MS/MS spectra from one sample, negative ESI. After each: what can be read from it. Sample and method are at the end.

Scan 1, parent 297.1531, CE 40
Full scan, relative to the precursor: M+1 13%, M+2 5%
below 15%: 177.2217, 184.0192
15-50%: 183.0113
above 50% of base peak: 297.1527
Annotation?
Tentative composition C16H25O3S-. Confidence 0.53. RT 11.3 min.
Peak assignments: 183.0113: C8H7O3S- | 297.1527: C16H25O3S- (precursor)
Possible structures for C16H26O3S [M-H]- (probability): 0.12 4-decylbenzenesulfonic acid, CCCCCCCCCCc1ccc(S(=O)(=O)O)cc1 | 0.03 4-decan-3-ylbenzenesulfonic acid, CCCCCCCC(CC)c1ccc(S(=O)(=O)O)cc1 | 0.85 not listed

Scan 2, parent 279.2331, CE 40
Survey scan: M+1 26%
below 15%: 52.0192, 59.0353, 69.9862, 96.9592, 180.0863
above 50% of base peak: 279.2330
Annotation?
The ion is C18H31O2-. A better scan would help confirm this. RT 11.3 min.

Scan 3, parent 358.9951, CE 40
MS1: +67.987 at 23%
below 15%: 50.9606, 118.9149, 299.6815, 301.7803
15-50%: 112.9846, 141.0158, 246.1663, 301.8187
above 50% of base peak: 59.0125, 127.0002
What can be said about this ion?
Likely salt cluster ion: C8H9O8F3Na3-. Confidence 0.96. RT 11.3 min.

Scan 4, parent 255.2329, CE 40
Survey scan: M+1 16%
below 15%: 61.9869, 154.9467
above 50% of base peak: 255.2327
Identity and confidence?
Tentative composition C16H31O2-. A better scan would help confirm this. RT 11.2 min.

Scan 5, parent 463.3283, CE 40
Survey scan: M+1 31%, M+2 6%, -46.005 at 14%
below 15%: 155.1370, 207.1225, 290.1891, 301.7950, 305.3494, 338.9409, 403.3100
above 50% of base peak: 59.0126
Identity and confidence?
Tentative composition C24H47O8-. A better scan would help confirm this. RT 11.3 min.

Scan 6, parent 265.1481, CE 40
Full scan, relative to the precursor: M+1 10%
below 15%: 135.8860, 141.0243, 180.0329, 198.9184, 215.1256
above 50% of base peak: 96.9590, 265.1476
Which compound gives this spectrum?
The ion is C12H25O4S-. A better scan would help confirm this. RT 11.3 min.

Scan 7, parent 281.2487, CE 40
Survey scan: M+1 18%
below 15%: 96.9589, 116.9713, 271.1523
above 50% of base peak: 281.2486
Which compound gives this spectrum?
Tentative composition C18H33O2-. RT 11.2 min.

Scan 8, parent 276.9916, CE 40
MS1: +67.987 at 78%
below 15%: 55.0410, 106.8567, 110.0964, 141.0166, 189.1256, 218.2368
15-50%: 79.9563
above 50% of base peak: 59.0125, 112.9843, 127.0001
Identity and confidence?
Likely magnesium adduct ion: MgC15H6O2Cl-. Confidence 0.59. RT 11.3 min.

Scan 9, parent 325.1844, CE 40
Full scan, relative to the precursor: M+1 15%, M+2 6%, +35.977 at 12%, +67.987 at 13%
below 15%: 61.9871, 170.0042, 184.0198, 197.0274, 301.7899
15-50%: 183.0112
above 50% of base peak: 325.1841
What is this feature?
Tentatively 4-dodecan-6-ylbenzenesulfonic acid, CCCCCCC(CCCCC)c1ccc(S(=O)(=O)O)cc1 or a related isomer (C18H30O3S, [M-H]-). Likely class: Benzene and substituted derivatives. Confidence 0.52. RT 11.2 min.
Peak assignments: 183.0112: C8H7O3S- | 197.0274: C9H9O3S- | 325.1841: C18H29O3S- (precursor)
Possible structures for C18H30O3S [M-H]- (probability): 0.30 4-dodecan-3-ylbenzenesulfonic acid, CCCCCCCCCC(CC)c1ccc(S(=O)(=O)O)cc1 | 0.09 4-dodecan-2-ylbenzenesulfonic acid, CCCCCCCCCCC(C)c1ccc(S(=O)(=O)O)cc1 | 0.03 4-dodecan-6-ylbenzenesulfonic acid, CCCCCCC(CCCCC)c1ccc(S(=O)(=O)O)cc1 | 0.03 4-(4,6,8-trimethylnonan-3-yl)benzenesulfonic acid, CCC(c1ccc(S(=O)(=O)O)cc1)C(C)CC(C)CC(C)C | 0.55 not listed

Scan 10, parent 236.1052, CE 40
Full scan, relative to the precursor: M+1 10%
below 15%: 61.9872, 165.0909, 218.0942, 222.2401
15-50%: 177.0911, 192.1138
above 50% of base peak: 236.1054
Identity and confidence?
Losses from the precursor: H2O to 218.0942, CO2 to 192.1138. Ranked ion formulas (unconfirmed): C11H14N3O3- 0.59. Assuming C11H14N3O3-: peaks explained: 218.0942 C11H12N3O2-, 192.1138 C10H14N3O-. RT 11.2 min.

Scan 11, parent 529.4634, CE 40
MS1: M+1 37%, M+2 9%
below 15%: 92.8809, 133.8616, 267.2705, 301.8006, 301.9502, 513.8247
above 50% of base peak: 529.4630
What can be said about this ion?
Tentative composition C35H61O3-. RT 11.3 min.

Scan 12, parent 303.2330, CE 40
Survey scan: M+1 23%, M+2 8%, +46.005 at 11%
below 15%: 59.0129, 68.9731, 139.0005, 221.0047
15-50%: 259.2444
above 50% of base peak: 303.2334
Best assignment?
The ion is C20H31O2-. A better scan would help confirm this. RT 11.3 min.

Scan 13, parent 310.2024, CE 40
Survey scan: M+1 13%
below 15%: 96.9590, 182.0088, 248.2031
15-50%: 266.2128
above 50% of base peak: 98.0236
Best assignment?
Tentative composition C17H28NO4-. A better scan would help confirm this. RT 11.2 min.

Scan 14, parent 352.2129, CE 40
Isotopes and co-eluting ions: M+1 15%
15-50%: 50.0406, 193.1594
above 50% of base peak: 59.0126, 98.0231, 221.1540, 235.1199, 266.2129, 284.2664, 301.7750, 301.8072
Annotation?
Tentative composition C19H30NO5-. A better scan would help confirm this. RT 11.2 min.

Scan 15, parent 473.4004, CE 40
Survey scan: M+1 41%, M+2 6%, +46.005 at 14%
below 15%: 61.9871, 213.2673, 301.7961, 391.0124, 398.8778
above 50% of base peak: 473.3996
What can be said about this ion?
Tentative composition C31H53O3-. A better scan would help confirm this. RT 11.2 min.

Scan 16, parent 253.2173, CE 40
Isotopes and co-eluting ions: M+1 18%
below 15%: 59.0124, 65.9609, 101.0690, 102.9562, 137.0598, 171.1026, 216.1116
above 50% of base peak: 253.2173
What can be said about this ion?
Tentative composition C16H29O2-. A better scan would help confirm this. RT 11.2 min.

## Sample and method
Organism: Homo sapiens
Mass spectrometer: Thermo Q Exactive HF hybrid Orbitrap
This injection: time: 4 days; strain: A549; treatment: mock infection (DMEM only); material: A549 cells
Data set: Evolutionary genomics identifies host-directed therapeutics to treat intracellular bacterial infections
